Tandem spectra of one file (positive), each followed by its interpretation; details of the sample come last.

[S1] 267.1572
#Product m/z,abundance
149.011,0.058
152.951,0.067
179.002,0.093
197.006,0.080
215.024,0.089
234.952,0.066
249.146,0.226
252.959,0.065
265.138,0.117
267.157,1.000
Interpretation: Ion formula probably C13H24NaO4+. A better scan would help confirm this. tR 0.1 min.

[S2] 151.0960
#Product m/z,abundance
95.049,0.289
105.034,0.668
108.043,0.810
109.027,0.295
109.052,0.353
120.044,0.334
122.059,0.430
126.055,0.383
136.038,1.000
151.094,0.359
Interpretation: Ion formula probably C6H15O4+. A better scan would help confirm this. tR 0.4 min.

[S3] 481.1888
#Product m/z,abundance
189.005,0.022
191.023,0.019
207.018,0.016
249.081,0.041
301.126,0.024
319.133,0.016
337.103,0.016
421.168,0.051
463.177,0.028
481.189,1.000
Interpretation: Mass differences fit H2O to 463.177, C2H4O2 to 421.168, C6H10O5 to 319.133, C6H12O6 to 301.126. tR 0.5 min.

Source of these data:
Organism or sample type: Homo sapiens
Acquired on: impact
Study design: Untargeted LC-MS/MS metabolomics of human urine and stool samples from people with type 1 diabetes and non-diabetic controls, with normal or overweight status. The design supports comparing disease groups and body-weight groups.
Sample metadata: material: Urine; method: C18 RP-UHPLC, positive mode, Bruker Maxis Impact
Title: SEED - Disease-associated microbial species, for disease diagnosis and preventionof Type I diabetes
